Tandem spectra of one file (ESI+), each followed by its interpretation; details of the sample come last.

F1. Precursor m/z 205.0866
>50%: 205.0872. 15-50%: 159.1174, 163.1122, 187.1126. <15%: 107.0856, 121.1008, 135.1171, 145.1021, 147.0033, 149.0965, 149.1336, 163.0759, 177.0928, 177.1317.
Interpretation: Tentative composition C12H13O3+. This scan alone may not settle the call. Retention 14.0 min.

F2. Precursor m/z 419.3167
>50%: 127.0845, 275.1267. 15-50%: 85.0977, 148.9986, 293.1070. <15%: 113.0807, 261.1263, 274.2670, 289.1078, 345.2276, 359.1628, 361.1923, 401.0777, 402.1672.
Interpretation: Tentative composition C26H43O4+. This scan alone may not settle the call. Much of the strong signal is not assigned to this ion. Retention 14.1 min.

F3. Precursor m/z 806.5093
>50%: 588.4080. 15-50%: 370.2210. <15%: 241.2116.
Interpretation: Likely formula C48H69N3O6 ([M+Na]+, ion C48H69N3NaO6+). Class: Benzene and substituted derivatives. This scan alone may not settle the call. (p = 0.75). Retention 14.2 min.
Possible structures for C48H69N3O6 [M+Na]+ (probability): 30% Irganox 3114, CC(C)(C)c1cc(Cn2c(=O)n(Cc3cc(C(C)(C)C)c(O)c(C(C)(C)C)c3)c(=O)n(Cc3cc(C(C)(C)C)c(O)c(C(C)(C)C)c3)c2=O)cc(C(C)(C)C)c1O; 70% none of these

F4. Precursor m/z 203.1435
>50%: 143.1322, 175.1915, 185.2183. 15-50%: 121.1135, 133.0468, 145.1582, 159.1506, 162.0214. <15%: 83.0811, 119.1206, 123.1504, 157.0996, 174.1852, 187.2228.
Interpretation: Tentative composition C14H19O+. This scan alone may not settle the call. Retention 14.2 min.

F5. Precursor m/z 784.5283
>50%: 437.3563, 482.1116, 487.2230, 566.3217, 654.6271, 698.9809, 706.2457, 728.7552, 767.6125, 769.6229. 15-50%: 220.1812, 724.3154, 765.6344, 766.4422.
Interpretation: Tentative composition C48H70N3O6+. Another ion of the same compound would help confirm this. Much of the strong signal is not assigned to this ion. Retention 14.2 min.

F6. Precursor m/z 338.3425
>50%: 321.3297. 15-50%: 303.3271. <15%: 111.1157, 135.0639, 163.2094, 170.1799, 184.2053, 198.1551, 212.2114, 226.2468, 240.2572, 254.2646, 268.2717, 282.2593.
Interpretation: The ion is C22H44NO+. This scan alone may not settle the call. Much of the strong signal is not assigned to this ion. Retention 14.3 min.

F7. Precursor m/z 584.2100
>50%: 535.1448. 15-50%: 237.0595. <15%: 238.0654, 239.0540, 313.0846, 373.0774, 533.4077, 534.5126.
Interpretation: Tentative formulas, best first: C28H35NNaO11+ 0.27. Retention 14.3 min.

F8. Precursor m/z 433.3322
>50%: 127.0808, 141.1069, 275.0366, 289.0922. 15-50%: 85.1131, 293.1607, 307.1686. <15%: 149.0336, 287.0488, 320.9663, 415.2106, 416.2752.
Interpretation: Tentative composition C27H45O4+. This scan alone may not settle the call. Much of the strong signal is not assigned to this ion. Retention 14.3 min.

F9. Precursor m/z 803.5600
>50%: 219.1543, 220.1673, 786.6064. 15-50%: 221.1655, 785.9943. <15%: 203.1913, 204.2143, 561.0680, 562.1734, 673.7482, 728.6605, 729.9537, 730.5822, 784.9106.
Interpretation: Tentative composition C48H73N4O6+. The selected precursor is its M+2 isotope peak. Retention 14.3 min.

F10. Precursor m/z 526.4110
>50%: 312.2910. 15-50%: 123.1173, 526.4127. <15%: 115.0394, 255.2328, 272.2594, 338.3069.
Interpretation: Tentative formulas, best first: C30H56NO6+ 0.79. Under C30H56NO6+: peaks explained: 338.3069 C21H40NO2+, 312.2910 C19H38NO2+, 255.2328 C16H31O2+, 123.1173 C9H15+. Retention 14.4 min.

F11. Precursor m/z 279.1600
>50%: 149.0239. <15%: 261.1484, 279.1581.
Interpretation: [M+H]+ of C16H22O4; a weak lead is Dibutyl phthalate, CCCCOC(=O)c1ccccc1C(=O)OCCCC or something close to it. Class: Benzene and substituted derivatives. (p = 0.52). Retention 14.5 min.
Possible structures for C16H22O4 [M+H]+ (probability): 52% Dibutyl phthalate, CCCCOC(=O)c1ccccc1C(=O)OCCCC; 5% Diisobutyl phthalate, CC(C)COC(=O)c1ccccc1C(=O)OCC(C)C; 4% Octyl hydrogen phthalate, CCCCCCCCOC(=O)c1ccccc1C(=O)O; 39% none of these
Fragment ions: 149.0239: C8H5O3+ (loss of C8H18O); 279.1581: precursor

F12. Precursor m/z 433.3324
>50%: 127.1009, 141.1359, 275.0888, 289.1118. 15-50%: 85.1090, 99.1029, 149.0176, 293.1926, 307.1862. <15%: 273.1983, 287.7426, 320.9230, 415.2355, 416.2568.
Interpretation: Tentative composition C27H45O4+. This scan alone may not settle the call. Much of the strong signal is not assigned to this ion. Retention 14.7 min.

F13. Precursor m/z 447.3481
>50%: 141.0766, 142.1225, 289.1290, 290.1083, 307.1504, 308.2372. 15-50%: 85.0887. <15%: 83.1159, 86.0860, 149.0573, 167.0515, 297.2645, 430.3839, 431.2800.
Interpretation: Tentative composition C28H47O4+. This scan alone may not settle the call. Much of the strong signal is not assigned to this ion. Retention 14.7 min.

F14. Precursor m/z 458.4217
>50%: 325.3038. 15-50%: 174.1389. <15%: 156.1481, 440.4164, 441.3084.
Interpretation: The ion is C27H56NO4+. This scan alone may not settle the call. Retention 14.8 min.

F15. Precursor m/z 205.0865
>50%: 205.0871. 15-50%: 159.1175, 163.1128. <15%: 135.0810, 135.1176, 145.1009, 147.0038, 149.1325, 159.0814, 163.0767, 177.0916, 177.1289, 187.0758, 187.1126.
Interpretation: Tentative composition C12H13O3+. This scan alone may not settle the call. Retention 14.9 min.

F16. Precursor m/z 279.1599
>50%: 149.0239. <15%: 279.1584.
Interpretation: [M+H]+ of C16H22O4; a weak lead is Dibutyl phthalate, CCCCOC(=O)c1ccccc1C(=O)OCCCC or something close to it. (p = 0.53). Retention 14.9 min.
Possible structures for C16H22O4 [M+H]+ (probability): 37% Dibutyl phthalate, CCCCOC(=O)c1ccccc1C(=O)OCCCC; 7% Octyl hydrogen phthalate, CCCCCCCCOC(=O)c1ccccc1C(=O)O; 5% Diisobutyl phthalate, CC(C)COC(=O)c1ccccc1C(=O)OCC(C)C; 51% none of these
Fragment ions: 149.0239: C8H5O3+ (loss of C8H18O); 279.1584: precursor

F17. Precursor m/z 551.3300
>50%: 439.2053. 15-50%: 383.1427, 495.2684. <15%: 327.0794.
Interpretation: Tentatively bis(2,4-ditert-butylphenyl) phenyl phosphate, CC(C)(C)c1ccc(OP(=O)(Oc2ccccc2)Oc2ccc(C(C)(C)C)cc2C(C)(C)C)c(C(C)(C)C)c1 (C34H47O4P, [M+H]+). Class: Organic phosphoric acids and derivatives. (p = 0.55). Retention 14.9 min.
Possible structures for C34H47O4P [M+H]+ (probability): 55% bis(2,4-ditert-butylphenyl) phenyl phosphate, CC(C)(C)c1ccc(OP(=O)(Oc2ccccc2)Oc2ccc(C(C)(C)C)cc2C(C)(C)C)c(C(C)(C)C)c1; 45% none of these
Fragment ions: 383.1427: C22H24O4P+ (loss of C12H24); 439.2053: C26H32O4P+ (loss of C8H16); 495.2684: C30H40O4P+ (loss of C4H8)

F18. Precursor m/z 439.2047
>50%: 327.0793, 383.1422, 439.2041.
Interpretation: Likely formula C26H31O4P ([M+H]+, ion C26H32O4P+). (p = 0.78). Retention 15.0 min.
Possible structures for C26H31O4P [M+H]+ (probability): 30% bis(4-tert-butylphenyl) phenyl phosphate, CC(C)(C)c1ccc(OP(=O)(Oc2ccccc2)Oc2ccc(C(C)(C)C)cc2)cc1; 12% bis(2-tert-butylphenyl) phenyl phosphate, CC(C)(C)c1ccccc1OP(=O)(Oc1ccccc1)Oc1ccccc1C(C)(C)C; 3% (2,4-ditert-butylphenyl) diphenyl phosphate, CC(C)(C)c1ccc(OP(=O)(Oc2ccccc2)Oc2ccccc2)c(C(C)(C)C)c1; 55% none of these
Fragment ions: 327.0793: C18H16O4P+ (loss of C8H16); 383.1422: C22H24O4P+ (loss of C4H8); 439.2041: precursor

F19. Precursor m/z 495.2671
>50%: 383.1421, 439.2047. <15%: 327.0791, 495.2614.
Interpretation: Tentatively tris(4-tert-butylphenyl) phosphate, CC(C)(C)c1ccc(OP(=O)(Oc2ccc(C(C)(C)C)cc2)Oc2ccc(C(C)(C)C)cc2)cc1 (C30H39O4P, [M+H]+). Class: Organic phosphoric acids and derivatives. (p = 0.53). Retention 15.0 min.
Possible structures for C30H39O4P [M+H]+ (probability): 53% tris(4-tert-butylphenyl) phosphate, CC(C)(C)c1ccc(OP(=O)(Oc2ccc(C(C)(C)C)cc2)Oc2ccc(C(C)(C)C)cc2)cc1; 9% Tris(tert-butylphenyl) phosphate, CC(C)(C)c1ccccc1OP(=O)(Oc1ccccc1C(C)(C)C)Oc1ccccc1C(C)(C)C; 6% tris[4-(2-methylpropyl)phenyl] phosphate, CC(C)Cc1ccc(OP(=O)(Oc2ccc(CC(C)C)cc2)Oc2ccc(CC(C)C)cc2)cc1; 32% none of these
Fragment ions: 327.0791: C18H16O4P+ (loss of C12H24); 383.1421: C22H24O4P+ (loss of C8H16); 439.2047: C26H32O4P+ (loss of C4H8); 495.2614: precursor

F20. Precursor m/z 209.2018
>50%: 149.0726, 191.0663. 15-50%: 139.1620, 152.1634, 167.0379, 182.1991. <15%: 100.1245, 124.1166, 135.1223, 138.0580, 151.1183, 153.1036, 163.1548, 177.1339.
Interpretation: No confident match or formula. Retention 15.1 min.

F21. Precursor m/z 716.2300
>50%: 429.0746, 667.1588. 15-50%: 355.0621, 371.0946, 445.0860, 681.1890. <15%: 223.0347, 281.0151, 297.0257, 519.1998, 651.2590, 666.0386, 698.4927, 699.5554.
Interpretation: Reads as siloxane background ion. This scan alone may not settle the call. (p = 0.93). Retention 15.1 min.

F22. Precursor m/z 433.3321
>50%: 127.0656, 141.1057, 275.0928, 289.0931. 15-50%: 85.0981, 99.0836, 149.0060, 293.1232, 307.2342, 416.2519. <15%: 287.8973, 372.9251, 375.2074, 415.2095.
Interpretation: Tentative composition C27H45O4+. This scan alone may not settle the call. Much of the strong signal is not assigned to this ion. Retention 15.2 min.

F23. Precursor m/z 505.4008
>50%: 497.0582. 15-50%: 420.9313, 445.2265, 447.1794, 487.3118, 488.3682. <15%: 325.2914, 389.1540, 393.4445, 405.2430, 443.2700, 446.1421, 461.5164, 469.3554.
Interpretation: Tentative composition C30H53N2O4+. This scan alone may not settle the call. Much of the strong signal is not assigned to this ion. Retention 15.3 min.

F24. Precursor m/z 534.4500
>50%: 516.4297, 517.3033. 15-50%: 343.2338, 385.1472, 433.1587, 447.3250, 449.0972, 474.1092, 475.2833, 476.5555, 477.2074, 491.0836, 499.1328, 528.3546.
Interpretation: Tentative composition C33H60NO4+. This scan alone may not settle the call. Much of the strong signal is not assigned to this ion. Retention 15.3 min.

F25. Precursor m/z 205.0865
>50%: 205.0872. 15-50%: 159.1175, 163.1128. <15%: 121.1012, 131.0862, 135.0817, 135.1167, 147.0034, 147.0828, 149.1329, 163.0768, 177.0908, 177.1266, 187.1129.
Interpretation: Tentative composition C12H13O3+. This scan alone may not settle the call. Retention 15.5 min.

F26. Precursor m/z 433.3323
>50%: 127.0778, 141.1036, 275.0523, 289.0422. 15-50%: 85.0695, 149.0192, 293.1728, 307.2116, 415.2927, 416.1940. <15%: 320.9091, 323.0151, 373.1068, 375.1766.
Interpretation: Tentative composition C27H45O4+. This scan alone may not settle the call. Much of the strong signal is not assigned to this ion. Retention 15.5 min.

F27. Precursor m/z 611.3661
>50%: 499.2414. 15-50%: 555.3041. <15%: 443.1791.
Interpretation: Tentative composition C40H52O3P+. Class: Benzene and substituted derivatives. (p = 0.66). Retention 15.6 min.
Possible structures for C40H51O3P [M+H]+ (probability): 10% CC(C)(C)c1ccc(OP(Oc2ccc(-c3ccccc3)cc2)Oc2ccc(C(C)(C)C)cc2C(C)(C)C)c(C(C)(C)C)c1 (in silico); 90% none of these
Fragment ions: 443.1791: C28H28O3P+ (loss of C12H24); 499.2414: C32H36O3P+ (loss of C8H16); 555.3041: C36H44O3P+ (loss of C4H8)

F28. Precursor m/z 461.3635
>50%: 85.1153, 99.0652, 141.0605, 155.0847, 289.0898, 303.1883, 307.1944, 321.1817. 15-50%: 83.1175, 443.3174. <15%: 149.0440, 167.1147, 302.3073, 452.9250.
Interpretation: The ion is C29H49O4+. This scan alone may not settle the call. Much of the strong signal is not assigned to this ion. Retention 15.6 min.

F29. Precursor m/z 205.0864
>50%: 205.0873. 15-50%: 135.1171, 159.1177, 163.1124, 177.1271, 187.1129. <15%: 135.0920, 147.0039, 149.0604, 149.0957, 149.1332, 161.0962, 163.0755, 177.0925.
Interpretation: Tentative composition C12H13O3+. This scan alone may not settle the call. Retention 15.9 min.

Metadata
MS platform: LTQ Velos ETD
Method: LC-MS/MS lipidomics, positive mode
Run type: pooled QC
Dataset: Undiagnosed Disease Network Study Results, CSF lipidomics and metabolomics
